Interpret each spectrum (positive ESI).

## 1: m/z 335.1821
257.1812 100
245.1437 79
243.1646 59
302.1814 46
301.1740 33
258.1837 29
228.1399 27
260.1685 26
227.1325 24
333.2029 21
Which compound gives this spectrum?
Ranked ion formulas (unconfirmed): C15H31N2O2S2+, score 0.13. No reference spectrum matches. Retention 5.2 min.

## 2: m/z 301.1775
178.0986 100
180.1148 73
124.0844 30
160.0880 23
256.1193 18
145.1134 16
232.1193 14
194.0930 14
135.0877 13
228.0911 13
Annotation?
Neutral losses: C2H7N to 256.1193. Formula: undetermined. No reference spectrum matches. Retention 5.3 min.

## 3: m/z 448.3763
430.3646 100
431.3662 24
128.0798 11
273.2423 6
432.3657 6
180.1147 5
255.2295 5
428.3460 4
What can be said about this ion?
Neutral losses: H2O to 430.3646. Ranked ion formulas (unconfirmed): C28H50NO3+, score 0.92. Top candidate: [M+H]+ of C28H49NO3. Assuming C28H50NO3+: assigned ions: 430.3646 C28H48NO2+, 273.2423 C16H33O3+, 255.2295 C16H31O2+. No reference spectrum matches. Retention 5.3 min.

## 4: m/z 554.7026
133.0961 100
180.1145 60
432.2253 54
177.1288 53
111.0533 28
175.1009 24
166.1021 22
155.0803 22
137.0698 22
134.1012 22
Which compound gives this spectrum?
Low-mass fragments fit 133.0961 C5H13N2O2+. Formula: undetermined. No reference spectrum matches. Retention 5.3 min.

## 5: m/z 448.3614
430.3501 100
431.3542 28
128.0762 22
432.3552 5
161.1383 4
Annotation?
Neutral losses: H2O to 430.3501. Ranked ion formulas (unconfirmed): C24H50NO6+, score 0.72. Top candidate: [M+H]+ of C24H49NO6. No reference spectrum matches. Retention 5.4 min.

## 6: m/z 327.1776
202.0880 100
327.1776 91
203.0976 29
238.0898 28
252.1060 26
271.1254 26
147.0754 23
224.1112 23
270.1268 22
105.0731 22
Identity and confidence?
Low-mass fragments fit 147.0754 C5H11N2O3+. Formula: undetermined. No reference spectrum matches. Retention 5.5 min.

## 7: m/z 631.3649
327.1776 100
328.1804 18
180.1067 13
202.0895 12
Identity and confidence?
Best ion formula, uncertain: C30H56NaO12+. Estimated probability 0.58. Retention 5.5 min.

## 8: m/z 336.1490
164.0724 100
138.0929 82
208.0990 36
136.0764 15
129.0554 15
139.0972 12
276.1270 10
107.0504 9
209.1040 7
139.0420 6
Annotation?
Low-mass fragments fit 136.0764 C8H10NO+. Often a marker: 136.0764 (tyrosine immonium); isomers are possible. Formula: undetermined. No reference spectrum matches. Retention 5.5 min.

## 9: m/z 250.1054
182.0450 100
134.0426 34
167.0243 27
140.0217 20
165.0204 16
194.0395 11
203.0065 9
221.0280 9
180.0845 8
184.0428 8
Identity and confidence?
Formula: undetermined. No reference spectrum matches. Retention 5.8 min.

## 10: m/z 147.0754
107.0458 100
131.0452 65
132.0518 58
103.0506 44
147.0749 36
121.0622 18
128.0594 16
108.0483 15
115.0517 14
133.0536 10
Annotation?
Formula: undetermined. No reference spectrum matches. Retention 5.8 min.

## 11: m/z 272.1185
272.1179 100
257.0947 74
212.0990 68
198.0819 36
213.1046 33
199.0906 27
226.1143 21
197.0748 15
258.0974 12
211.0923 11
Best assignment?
Neutral losses: CH2O2 to 226.1143. Ranked ion formulas (unconfirmed): C15H15FN3O+, score 0.12. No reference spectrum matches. Retention 5.9 min.

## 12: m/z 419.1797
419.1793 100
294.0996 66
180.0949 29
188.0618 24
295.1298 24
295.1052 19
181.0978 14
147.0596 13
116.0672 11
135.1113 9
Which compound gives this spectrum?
Low-mass fragments fit 135.1113 C5H15N2O2+. Formula: undetermined. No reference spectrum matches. Retention 5.9 min.

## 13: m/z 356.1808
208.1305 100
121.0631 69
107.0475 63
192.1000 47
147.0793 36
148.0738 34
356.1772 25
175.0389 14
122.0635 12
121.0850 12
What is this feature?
Low-mass fragments fit 121.0850 C5H13O3+. Ranked ion formulas (unconfirmed): C16H26N3O6+, score 0.16. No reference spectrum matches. Retention 6.0 min.

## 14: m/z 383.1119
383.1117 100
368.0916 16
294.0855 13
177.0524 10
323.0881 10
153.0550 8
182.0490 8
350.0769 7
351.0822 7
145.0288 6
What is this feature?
Best ion formula, uncertain: C21H19O7+. Retention 6.0 min.

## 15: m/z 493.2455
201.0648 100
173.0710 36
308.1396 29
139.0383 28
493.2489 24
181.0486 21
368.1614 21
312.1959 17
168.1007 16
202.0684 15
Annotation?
Formula: undetermined. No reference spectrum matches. Retention 6.1 min.

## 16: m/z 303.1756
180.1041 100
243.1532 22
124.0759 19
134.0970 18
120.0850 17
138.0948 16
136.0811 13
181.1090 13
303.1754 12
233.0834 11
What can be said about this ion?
Neutral losses: C2H4O2 to 243.1532. Formula: undetermined. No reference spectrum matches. Retention 6.2 min.

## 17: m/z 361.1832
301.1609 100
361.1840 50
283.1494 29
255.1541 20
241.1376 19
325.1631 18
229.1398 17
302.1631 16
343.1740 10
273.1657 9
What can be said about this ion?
Neutral losses: H2O to 343.1740, 2 H2O to 325.1631, C2H4O2 to 301.1609, C5H8O4 to 229.1398. Formula: undetermined. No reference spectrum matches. Retention 6.2 min.

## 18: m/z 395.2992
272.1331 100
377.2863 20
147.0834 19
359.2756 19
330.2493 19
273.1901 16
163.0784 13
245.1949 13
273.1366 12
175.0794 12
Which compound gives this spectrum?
Neutral losses: H2O to 377.2863, 2 H2O to 359.2756. Formula: undetermined. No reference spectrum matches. Retention 6.3 min.

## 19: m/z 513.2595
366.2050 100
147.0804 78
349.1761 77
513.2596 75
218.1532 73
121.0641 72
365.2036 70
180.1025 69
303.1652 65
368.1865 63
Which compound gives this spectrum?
Formula: undetermined. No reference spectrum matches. Retention 6.5 min.

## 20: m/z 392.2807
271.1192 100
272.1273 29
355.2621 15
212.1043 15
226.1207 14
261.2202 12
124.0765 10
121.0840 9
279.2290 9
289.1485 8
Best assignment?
Low-mass fragments fit 124.0765 C7H10NO+. Formula: undetermined. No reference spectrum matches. Retention 6.6 min.

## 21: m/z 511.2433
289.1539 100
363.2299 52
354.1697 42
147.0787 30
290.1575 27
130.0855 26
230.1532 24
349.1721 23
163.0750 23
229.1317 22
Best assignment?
Ranked ion formulas (unconfirmed): C28H35N2O7+, score 0.11. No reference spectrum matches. Retention 6.7 min.

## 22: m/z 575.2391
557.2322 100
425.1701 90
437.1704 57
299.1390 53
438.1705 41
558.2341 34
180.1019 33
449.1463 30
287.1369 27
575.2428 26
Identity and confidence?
Formula: undetermined. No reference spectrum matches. Retention 6.8 min.

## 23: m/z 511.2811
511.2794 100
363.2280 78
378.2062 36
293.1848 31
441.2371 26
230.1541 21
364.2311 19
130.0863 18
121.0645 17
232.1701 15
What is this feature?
Best ion formula, uncertain: C29H44KO5+. Another ion of the same compound would help confirm this. Estimated probability 0.57. Retention 6.8 min.
Peaks:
511.2794: C29H44KO5+ precursor
441.2371: C25H38KO4+ (loss of C4H6O)
363.2280: C20H36KO3+
293.1848: C16H30KO2+
121.0645: C8H9O+

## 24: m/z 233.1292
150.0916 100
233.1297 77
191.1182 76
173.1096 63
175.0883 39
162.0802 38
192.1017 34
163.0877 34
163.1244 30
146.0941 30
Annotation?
Best ion formula, uncertain: C13H17N2O2+. A better scan would help confirm this. Retention 7.0 min.

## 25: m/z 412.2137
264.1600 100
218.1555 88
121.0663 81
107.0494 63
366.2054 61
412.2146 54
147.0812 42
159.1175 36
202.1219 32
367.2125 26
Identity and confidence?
The ion is C24H30NO5+. A better scan would help confirm this. Estimated probability 0.96. Retention 7.0 min.
Peaks:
412.2146: C24H30NO5+ precursor
366.2054: C23H28NO3+ (loss of CH2O2)
264.1600: C15H22NO3+
202.1219: C13H16NO+
159.1175: C12H15+
147.0812: C10H11O+
107.0494: C7H7O+

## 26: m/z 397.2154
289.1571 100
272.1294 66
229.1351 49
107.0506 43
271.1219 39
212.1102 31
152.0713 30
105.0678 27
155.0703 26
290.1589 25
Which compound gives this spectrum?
Low-mass fragments fit 152.0713 C8H10NO2+. Ranked ion formulas (unconfirmed): C20H33N2O4S+, score 0.11. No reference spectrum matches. Retention 7.2 min.

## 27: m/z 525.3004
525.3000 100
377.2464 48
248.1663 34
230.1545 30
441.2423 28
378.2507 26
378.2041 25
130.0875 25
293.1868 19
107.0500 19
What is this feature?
Low-mass fragments fit 107.0500 C7H7O+. Formula: undetermined. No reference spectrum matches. Retention 7.2 min.

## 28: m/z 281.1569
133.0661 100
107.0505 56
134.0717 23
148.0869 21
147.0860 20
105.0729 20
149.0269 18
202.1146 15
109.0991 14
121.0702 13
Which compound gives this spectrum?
Best ion formula, uncertain: C16H25O2S+. A better scan would help confirm this. Much of the strong signal is not assigned to this ion. Retention 7.3 min.

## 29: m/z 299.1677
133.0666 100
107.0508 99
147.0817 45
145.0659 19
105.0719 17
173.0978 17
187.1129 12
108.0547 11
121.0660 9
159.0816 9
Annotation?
Best ion formula, uncertain: C16H27O3S+. Another ion of the same compound would help confirm this. Retention 7.3 min.

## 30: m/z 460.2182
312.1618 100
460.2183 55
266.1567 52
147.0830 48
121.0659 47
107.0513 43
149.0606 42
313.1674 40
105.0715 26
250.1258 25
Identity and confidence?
Formula: undetermined. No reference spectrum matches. Retention 7.5 min.

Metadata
Organisms in the study include: Homo sapiens, Rattus norvegicus
Instrument: maXis
Preparation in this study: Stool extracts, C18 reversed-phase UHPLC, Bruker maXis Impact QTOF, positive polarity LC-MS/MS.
Material: stool
Method: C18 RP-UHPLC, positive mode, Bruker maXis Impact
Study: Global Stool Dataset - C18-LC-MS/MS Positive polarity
